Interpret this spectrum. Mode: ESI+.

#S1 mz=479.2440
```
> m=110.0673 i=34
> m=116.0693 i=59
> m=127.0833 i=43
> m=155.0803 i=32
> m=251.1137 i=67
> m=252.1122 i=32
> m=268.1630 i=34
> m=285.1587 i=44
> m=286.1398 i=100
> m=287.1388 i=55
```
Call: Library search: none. No formula scored well. By mass alone: 116.0693 C5H10NO2+. Retention 3.0 min.

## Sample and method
Organism listed for the study: Homo sapiens
Instrument: maXis
Preparation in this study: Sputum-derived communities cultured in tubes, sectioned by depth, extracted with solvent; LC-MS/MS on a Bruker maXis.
Material: sputum culture section
Treatment: untreated
Data set: 3D WinCF Tubes
